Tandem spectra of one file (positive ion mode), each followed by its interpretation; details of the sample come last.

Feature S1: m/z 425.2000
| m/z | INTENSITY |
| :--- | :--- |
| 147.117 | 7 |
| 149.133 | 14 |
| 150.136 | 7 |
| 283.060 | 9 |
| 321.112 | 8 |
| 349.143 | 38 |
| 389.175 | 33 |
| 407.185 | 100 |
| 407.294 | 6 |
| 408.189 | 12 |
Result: Low-mass fragments fit 149.133 C11H17+, 147.117 C11H15+. Retention 2738 s.

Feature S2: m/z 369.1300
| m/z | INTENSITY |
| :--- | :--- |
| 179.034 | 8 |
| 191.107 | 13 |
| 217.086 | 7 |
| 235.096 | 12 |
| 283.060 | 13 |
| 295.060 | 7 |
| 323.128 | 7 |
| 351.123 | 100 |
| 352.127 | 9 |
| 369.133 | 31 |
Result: Reads as calcium adduct ion (CaC13H26N2O6Na+). Estimated probability 0.51. Retention 2693 s.

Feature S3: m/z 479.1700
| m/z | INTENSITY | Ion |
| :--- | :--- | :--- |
| 158.096 | 24 |  |
| 174.029 | 21 | C8H7NaO3+• |
| 175.037 | 62 | C8H8NaO3+ |
| 293.042 | 43 | C15H10NaO5+ |
| 305.042 | 26 | C16H10NaO5+ |
| 323.052 | 100 | C16H12NaO6+ |
| 377.165 | 24 |  |
| 405.160 | 21 |  |
| 433.227 | 25 |  |
| 461.222 | 50 |  |
Result: C25H28NaO8+; most likely C25H28O8 as [M+Na]+. No structure assigned. Estimated probability 0.80. Retention 2701 s.

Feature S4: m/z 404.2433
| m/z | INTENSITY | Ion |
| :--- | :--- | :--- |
| 249.164 | 31 |  |
| 267.174 | 100 | C19H23O+ |
| 295.169 | 87 | C20H23O2+ |
| 299.200 | 51 | C20H27O2+ |
| 309.185 | 60 | C21H25O2+ |
| 327.195 | 46 | C21H27O3+ |
| 337.180 | 31 | C22H25O3+ |
| 341.211 | 21 | C22H29O3+ |
| 359.222 | 24 | C22H31O4+ |
| 369.206 | 30 | C23H29O4+ |
Result: C23H34NO5+; most likely C23H30O5 as [M+NH4]+. No structure assigned. Class: Prenol lipids. Estimated probability 0.82. Retention 2722 s.
Candidates for C23H30O5 [M+NH4]+, with the chance of each: 10% C=C1CC23CC1(C)CCC2C12CCC(C(C)=O)C(C)(C(=O)O1)C2C3C(=O)OC | 3% C=C1CC23CC1CCC2C12CCC(OC(C)=O)C(C)(C(=O)C1)C2C3C(=O)OC | 87% other

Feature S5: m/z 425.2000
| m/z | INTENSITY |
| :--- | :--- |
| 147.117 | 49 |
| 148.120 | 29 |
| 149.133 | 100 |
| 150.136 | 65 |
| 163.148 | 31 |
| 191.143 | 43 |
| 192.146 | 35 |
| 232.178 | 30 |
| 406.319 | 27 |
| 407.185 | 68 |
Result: Low-mass fragments fit 163.148 C12H19+, 149.133 C11H17+, 147.117 C11H15+. Retention 2706 s.

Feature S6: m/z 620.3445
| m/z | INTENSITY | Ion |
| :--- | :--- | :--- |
| 72.082 | 37 | C4H10N+ |
| 136.076 | 14 | C8H10NO+ |
| 174.055 | 15 | C10H8NO2+ |
| 199.144 | 21 | C10H19N2O2+ |
| 235.144 | 47 | C13H19N2O2+ |
| 263.139 | 100 | C14H19N2O3+ |
| 290.150 | 39 | C15H20N3O3+ |
| 332.160 | 22 | C17H22N3O4+ |
| 362.207 | 20 | C19H28N3O4+ |
| 453.213 | 23 | C24H29N4O5+ |
Result: C34H46N5O6+; most likely C34H45N5O6 as [M+H]+. No structure assigned. Class: Carboxylic acids and derivatives. Estimated probability 0.82. Retention 2695 s.
Candidates for C34H45N5O6 [M+H]+, with the chance of each: 12% C=CC(C)(C)Nc1ccccc1C(=O)CC1NC(=O)C(C(C)C)NC(=O)C(C(C)C)NC(=O)C(Cc2ccc(O)cc2)NC1=O (in silico) | 88% other

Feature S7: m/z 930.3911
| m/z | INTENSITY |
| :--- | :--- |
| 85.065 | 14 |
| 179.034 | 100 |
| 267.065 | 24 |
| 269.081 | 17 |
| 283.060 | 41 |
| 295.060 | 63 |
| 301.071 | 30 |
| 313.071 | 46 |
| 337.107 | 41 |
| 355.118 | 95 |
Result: Low-mass fragments fit 85.065 C5H9O+. Retention 2688 s.

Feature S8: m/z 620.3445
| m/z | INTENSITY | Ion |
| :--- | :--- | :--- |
| 72.082 | 36 | C4H10N+ |
| 136.076 | 14 | C8H10NO+ |
| 174.055 | 14 | C10H8NO2+ |
| 199.144 | 19 | C10H19N2O2+ |
| 235.144 | 46 | C13H19N2O2+ |
| 263.139 | 100 | C14H19N2O3+ |
| 290.150 | 35 | C15H20N3O3+ |
| 332.160 | 22 | C17H22N3O4+ |
| 362.207 | 21 | C19H28N3O4+ |
| 453.213 | 24 | C24H29N4O5+ |
Result: C34H46N5O6+; most likely C34H45N5O6 as [M+H]+. No structure assigned. Class: Carboxylic acids and derivatives. Estimated probability 0.82. Retention 2741 s.
Candidates for C34H45N5O6 [M+H]+, with the chance of each: 12% C=CC(C)(C)Nc1ccccc1C(=O)CC1NC(=O)C(C(C)C)NC(=O)C(C(C)C)NC(=O)C(Cc2ccc(O)cc2)NC1=O (in silico) | 88% other

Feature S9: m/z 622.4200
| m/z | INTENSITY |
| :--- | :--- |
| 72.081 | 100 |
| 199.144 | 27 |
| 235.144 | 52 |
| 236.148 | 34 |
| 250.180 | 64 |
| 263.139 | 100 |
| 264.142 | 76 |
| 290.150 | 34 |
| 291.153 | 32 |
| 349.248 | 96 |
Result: Low-mass fragments fit 72.081 C4H10N+. Retention 2697 s.

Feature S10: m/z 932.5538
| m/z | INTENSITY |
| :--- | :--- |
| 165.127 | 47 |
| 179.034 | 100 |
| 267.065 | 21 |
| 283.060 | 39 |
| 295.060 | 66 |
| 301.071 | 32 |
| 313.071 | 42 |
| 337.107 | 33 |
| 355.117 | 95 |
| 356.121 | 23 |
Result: Not annotated. Retention 2692 s.

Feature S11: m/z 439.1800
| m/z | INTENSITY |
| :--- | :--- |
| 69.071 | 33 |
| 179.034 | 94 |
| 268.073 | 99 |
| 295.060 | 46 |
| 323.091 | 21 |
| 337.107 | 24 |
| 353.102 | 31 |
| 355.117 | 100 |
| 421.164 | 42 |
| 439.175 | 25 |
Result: Low-mass fragments fit 69.071 C5H9+. Retention 2697 s.

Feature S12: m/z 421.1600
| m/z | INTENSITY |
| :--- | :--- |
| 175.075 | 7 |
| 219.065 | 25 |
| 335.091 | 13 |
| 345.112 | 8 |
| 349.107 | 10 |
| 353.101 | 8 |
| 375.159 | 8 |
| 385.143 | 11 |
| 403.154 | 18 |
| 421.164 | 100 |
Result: Unassigned. Retention 2718 s.

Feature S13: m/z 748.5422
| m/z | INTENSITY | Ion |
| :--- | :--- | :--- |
| 57.071 | 7 | C4H9+ |
| 71.086 | 17 | C5H11+ |
| 85.102 | 22 | C6H13+ |
| 87.045 | 12 | C4H7O2+ |
| 89.060 | 100 | C4H9O2+ |
| 117.091 | 11 | C6H13O2+ |
| 133.086 | 67 | C6H13O3+ |
| 177.112 | 21 | C8H17O4+ |
| 184.073 | 8 |  |
| 317.211 | 10 | C20H29O3+ |
Result: Tentatively CCCCCCCCCCOCCOCCOCCOCCOCCOCCOCCOCCOCCOCCOCCOCCOCCO or a related isomer (C36H74O14, [M+NH4]+). Class: Organooxygen compounds. Estimated probability 0.60. Retention 2736 s.
Candidates for C36H74O14 [M+NH4]+, with the chance of each: 60% CCCCCCCCCCOCCOCCOCCOCCOCCOCCOCCOCCOCCOCCOCCOCCOCCO | 40% other

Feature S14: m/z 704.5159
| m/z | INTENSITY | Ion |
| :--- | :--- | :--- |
| 57.071 | 7 | C4H9+ |
| 71.086 | 16 | C5H11+ |
| 73.066 | 7 | C4H9O+ |
| 85.102 | 21 | C6H13+ |
| 87.045 | 12 | C4H7O2+ |
| 89.060 | 100 | C4H9O2+ |
| 117.091 | 11 | C6H13O2+ |
| 133.086 | 65 | C6H13O3+ |
| 177.112 | 22 | C8H17O4+ |
| 317.211 | 13 | C20H29O3+ |
Result: Tentatively CCCCCCCCCCOCCOCCOCCOCCOCCOCCOCCOCCOCCOCCOCCOCCO or a related isomer (C34H70O13, [M+NH4]+). Class: Organooxygen compounds. Estimated probability 0.53. Retention 2728 s.
Candidates for C34H70O13 [M+NH4]+, with the chance of each: 53% CCCCCCCCCCOCCOCCOCCOCCOCCOCCOCCOCCOCCOCCOCCOCCO | 47% other

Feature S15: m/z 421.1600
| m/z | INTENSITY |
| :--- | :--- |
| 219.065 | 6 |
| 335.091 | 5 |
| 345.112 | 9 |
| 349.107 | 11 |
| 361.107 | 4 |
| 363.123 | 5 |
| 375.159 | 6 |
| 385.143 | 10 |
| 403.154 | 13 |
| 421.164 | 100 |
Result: No confident match or formula. Retention 2685 s.

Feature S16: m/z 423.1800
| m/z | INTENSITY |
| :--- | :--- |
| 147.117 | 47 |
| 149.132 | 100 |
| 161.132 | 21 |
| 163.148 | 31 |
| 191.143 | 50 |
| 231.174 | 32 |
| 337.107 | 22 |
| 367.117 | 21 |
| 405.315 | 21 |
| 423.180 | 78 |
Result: Precursor loses C4H8 to 367.117. Tentative formulas, best first: C25H27O6+ 0.83. Assuming C25H27O6+: fragment formulas: 367.117 C21H19O6+, 337.107 C20H17O5+, 191.143 C13H19O+, 163.148 C12H19+, 161.132 C12H17+, 149.132 C11H17+, 147.117 C11H15+. Retention 2716 s.

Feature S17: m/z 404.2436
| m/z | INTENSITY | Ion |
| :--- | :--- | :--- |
| 187.112 | 50 | C13H15O+ |
| 249.164 | 31 |  |
| 267.174 | 100 | C19H23O+ |
| 295.169 | 90 | C20H23O2+ |
| 299.200 | 51 | C20H27O2+ |
| 309.185 | 61 | C21H25O2+ |
| 327.195 | 45 | C21H27O3+ |
| 337.180 | 32 | C22H25O3+ |
| 341.211 | 25 | C22H29O3+ |
| 369.206 | 29 | C23H29O4+ |
Result: C23H34NO5+; most likely C23H30O5 as [M+NH4]+. No structure assigned. Class: Prenol lipids. Estimated probability 0.81. Retention 2738 s.
Candidates for C23H30O5 [M+NH4]+, with the chance of each: 10% C=C1CC23CC1(C)CCC2C12CCC(C(C)=O)C(C)(C(=O)O1)C2C3C(=O)OC | 3% C=C1CC23CC1CCC2C12CCC(OC(C)=O)C(C)(C(=O)C1)C2C3C(=O)OC | 87% other

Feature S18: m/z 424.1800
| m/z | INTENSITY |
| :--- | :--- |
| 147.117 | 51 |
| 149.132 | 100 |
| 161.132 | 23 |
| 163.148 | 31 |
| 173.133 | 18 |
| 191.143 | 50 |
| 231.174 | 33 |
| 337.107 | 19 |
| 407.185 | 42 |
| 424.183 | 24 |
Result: Low-mass fragments fit 173.133 C13H17+, 163.148 C12H19+, 161.132 C12H17+, 149.132 C11H17+, 147.117 C11H15+. Retention 2718 s.

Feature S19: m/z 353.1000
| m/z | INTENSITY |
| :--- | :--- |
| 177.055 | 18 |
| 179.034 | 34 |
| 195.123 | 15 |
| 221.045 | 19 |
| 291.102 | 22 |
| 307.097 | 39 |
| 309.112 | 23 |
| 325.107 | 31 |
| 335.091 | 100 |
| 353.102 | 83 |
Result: Precursor loses H2O to 335.091. Tentative formulas, best first: C14H22ClO8+ 0.33. Retention 2707 s.

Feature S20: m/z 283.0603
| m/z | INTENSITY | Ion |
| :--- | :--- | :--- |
| 99.081 | 9 |  |
| 209.133 | 6 |  |
| 223.148 | 6 |  |
| 227.070 | 23 | C14H11O3+ |
| 255.065 | 70 | C15H11O4+ |
| 256.069 | 4 |  |
| 265.195 | 3 |  |
| 265.216 | 4 |  |
| 268.037 | 3 |  |
| 283.060 | 100 | precursor |
Result: C16H11O5+; most likely C16H10O5 as [M+H]+. No structure assigned. Estimated probability 0.85. Retention 2701 s.

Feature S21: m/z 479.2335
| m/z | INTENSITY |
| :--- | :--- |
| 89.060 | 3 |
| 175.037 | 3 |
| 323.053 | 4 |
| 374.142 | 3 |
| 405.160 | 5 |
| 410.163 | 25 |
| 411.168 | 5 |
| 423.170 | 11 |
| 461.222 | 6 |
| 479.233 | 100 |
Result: Precursor loses H2O to 461.222, C4H8 to 423.170. Low-mass fragments fit 89.060 C4H9O2+. Retention 2743 s.

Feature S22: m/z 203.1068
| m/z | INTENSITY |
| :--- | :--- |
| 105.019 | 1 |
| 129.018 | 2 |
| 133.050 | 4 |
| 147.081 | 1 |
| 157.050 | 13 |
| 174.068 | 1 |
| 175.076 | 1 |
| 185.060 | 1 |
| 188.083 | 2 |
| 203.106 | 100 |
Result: Tentative composition C13H15O2+. Possibly formed in the source. Retention 2692 s.

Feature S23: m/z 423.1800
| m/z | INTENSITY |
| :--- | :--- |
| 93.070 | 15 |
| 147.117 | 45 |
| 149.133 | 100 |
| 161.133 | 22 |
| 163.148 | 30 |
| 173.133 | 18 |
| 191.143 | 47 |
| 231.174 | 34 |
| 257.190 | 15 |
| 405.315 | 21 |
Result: Tentative formulas, best first: C25H27O6+ 0.84. Assuming C25H27O6+: assigned ions: 191.143 C13H19O+, 173.133 C13H17+, 163.148 C12H19+, 161.133 C12H17+, 149.133 C11H17+, 147.117 C11H15+, 93.070 C7H9+. Retention 2700 s.

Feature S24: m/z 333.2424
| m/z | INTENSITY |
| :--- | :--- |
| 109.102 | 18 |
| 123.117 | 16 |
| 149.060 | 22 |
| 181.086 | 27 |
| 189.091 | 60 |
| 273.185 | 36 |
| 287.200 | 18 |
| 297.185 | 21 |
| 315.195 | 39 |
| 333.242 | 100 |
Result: Precursor loses C2H6O to 287.200. Low-mass fragments fit 123.117 C9H15+, 109.102 C8H13+. Retention 2688 s.

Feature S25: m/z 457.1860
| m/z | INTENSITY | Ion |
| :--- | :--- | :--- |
| 69.071 | 27 | C5H9+ |
| 179.034 | 100 | C9H7O4+ |
| 203.107 | 35 | C13H15O2+ |
| 267.065 | 22 | C16H11O4+ |
| 283.060 | 49 | C16H11O5+ |
| 295.060 | 38 | C17H11O5+ |
| 301.071 | 15 | C16H13O6+ |
| 313.070 | 14 | C17H13O6+ |
| 337.107 | 27 | C20H17O5+ |
| 355.117 | 10 | C20H19O6+ |
Result: C25H29O8+; most likely C25H28O8 as [M+H]+. No structure assigned. Estimated probability 0.85. Retention 2694 s.

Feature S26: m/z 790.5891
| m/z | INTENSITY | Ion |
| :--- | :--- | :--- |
| 57.034 | 5 | C3H5O+ |
| 59.050 | 100 | C3H7O+ |
| 99.081 | 3 |  |
| 101.097 | 3 |  |
| 115.076 | 10 | C6H11O2+ |
| 117.091 | 73 | C6H13O2+ |
| 175.133 | 26 | C9H19O3+ |
| 184.073 | 5 |  |
| 233.175 | 9 | C12H25O4+ |
| 332.672 | 3 |  |
Result: Likely CC(O)COC(C)COC(C)COC(C)COC(C)COC(C)COC(C)COC(C)COC(C)COC(C)COC(C)COC(C)COC(C)CO (C39H80O14, [M+NH4]+). Class: Organooxygen compounds. Estimated probability 0.76. Retention 2694 s.
Candidates for C39H80O14 [M+NH4]+, with the chance of each: 76% CC(O)COC(C)COC(C)COC(C)COC(C)COC(C)COC(C)COC(C)COC(C)COC(C)COC(C)COC(C)COC(C)CO | 24% other

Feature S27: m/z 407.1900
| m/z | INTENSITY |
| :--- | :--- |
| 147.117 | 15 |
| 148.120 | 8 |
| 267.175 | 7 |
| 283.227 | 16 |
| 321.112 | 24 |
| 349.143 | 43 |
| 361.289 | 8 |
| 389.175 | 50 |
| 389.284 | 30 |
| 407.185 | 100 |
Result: Low-mass fragments fit 147.117 C11H15+. Retention 2734 s.

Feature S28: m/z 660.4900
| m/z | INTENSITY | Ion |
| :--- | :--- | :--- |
| 71.086 | 16 | C5H11+ |
| 73.066 | 7 | C4H9O+ |
| 85.102 | 23 | C6H13+ |
| 87.045 | 9 | C4H7O2+ |
| 89.060 | 100 | C4H9O2+ |
| 117.091 | 10 | C6H13O2+ |
| 133.086 | 76 | C6H13O3+ |
| 177.112 | 24 | C8H17O4+ |
| 229.216 | 7 | C14H29O2+ |
| 317.211 | 16 | C20H29O3+ |
Result: Tentatively CCCCCCCCCCOCCOCCOCCOCCOCCOCCOCCOCCOCCOCCOCCO or a related isomer (C32H66O12, [M+NH4]+). Class: Organooxygen compounds. Estimated probability 0.60. Retention 2738 s.
Candidates for C32H66O12 [M+NH4]+, with the chance of each: 60% CCCCCCCCCCOCCOCCOCCOCCOCCOCCOCCOCCOCCOCCOCCO | 40% other

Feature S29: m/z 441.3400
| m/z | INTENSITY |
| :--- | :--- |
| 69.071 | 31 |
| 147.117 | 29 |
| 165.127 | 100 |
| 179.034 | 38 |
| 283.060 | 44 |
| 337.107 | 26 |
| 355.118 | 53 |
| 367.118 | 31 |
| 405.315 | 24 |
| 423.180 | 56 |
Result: Low-mass fragments fit 147.117 C11H15+, 69.071 C5H9+. Retention 2731 s.

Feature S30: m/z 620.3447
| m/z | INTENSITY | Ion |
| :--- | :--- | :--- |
| 72.082 | 36 | C4H10N+ |
| 136.076 | 14 | C8H10NO+ |
| 174.055 | 14 | C10H8NO2+ |
| 199.144 | 22 | C10H19N2O2+ |
| 235.144 | 48 | C13H19N2O2+ |
| 263.139 | 100 | C14H19N2O3+ |
| 290.150 | 38 | C15H20N3O3+ |
| 332.160 | 20 | C17H22N3O4+ |
| 362.207 | 20 | C19H28N3O4+ |
| 453.213 | 22 | C24H29N4O5+ |
Result: C34H46N5O6+; most likely C34H45N5O6 as [M+H]+. No structure assigned. Class: Carboxylic acids and derivatives. Estimated probability 0.82. Retention 2710 s.
Candidates for C34H45N5O6 [M+H]+, with the chance of each: 12% C=CC(C)(C)Nc1ccccc1C(=O)CC1NC(=O)C(C(C)C)NC(=O)C(C(C)C)NC(=O)C(Cc2ccc(O)cc2)NC1=O (in silico) | 88% other

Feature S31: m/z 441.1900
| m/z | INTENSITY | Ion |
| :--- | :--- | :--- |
| 147.117 | 31 | C11H15+ |
| 149.132 | 14 | C11H17+ |
| 161.132 | 19 | C12H17+ |
| 165.127 | 100 | C11H17O+ |
| 191.143 | 19 | C13H19O+ |
| 231.174 | 14 | C16H23O+ |
| 355.117 | 36 | C20H19O6+ |
| 367.117 | 26 | C21H19O6+ |
| 405.315 | 26 |  |
| 423.180 | 51 | C25H27O6+ |
Result: Tentative composition C25H29O7+. The call may need more than this one scan. Estimated probability 0.59. Retention 2716 s.

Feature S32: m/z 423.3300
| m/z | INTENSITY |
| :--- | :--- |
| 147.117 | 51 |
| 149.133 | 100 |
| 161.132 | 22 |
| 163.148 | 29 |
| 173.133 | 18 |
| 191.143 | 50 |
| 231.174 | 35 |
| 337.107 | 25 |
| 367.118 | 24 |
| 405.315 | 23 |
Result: Tentative formulas, best first: C26H47O2S+ 0.59; C22H47O7+ 0.13. Top candidate: [M+H]+ of C26H46O2S. Assuming C26H47O2S+: peaks explained: 231.174 C16H23O+, 191.143 C13H19O+, 173.133 C13H17+, 163.148 C12H19+, 161.132 C12H17+, 149.133 C11H17+, 147.117 C11H15+. Retention 2730 s.

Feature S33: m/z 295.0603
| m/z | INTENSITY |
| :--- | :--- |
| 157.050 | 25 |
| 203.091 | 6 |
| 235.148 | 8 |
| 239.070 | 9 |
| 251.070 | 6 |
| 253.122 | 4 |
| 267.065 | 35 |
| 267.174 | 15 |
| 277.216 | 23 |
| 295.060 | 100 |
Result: C17H11O5+; most likely C17H10O5 as [M+H]+. No structure assigned. Retention 2704 s.

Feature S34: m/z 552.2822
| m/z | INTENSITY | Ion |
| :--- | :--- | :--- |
| 72.081 | 44 | C4H10N+ |
| 136.076 | 25 | C8H10NO+ |
| 171.149 | 15 | C9H19N2O+ |
| 174.055 | 21 | C10H8NO2+ |
| 199.144 | 24 | C10H19N2O2+ |
| 235.144 | 70 | C13H19N2O2+ |
| 263.139 | 100 | C14H19N2O3+ |
| 290.150 | 37 | C15H20N3O3+ |
| 354.145 | 15 | C19H20N3O4+ |
| 453.213 | 23 | C24H29N4O5+ |
Result: C29H38N5O6+; most likely C29H37N5O6 as [M+H]+. No structure assigned. Class: Carboxylic acids and derivatives. Estimated probability 0.82. Retention 2698 s.

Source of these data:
Sample origin: Aspergillus nidulans
MS platform: Q Exactive
Preparation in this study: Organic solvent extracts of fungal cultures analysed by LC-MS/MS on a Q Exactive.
Strain: FGSC A4
Genotype: wild type
Extract: organic solvent extract
Data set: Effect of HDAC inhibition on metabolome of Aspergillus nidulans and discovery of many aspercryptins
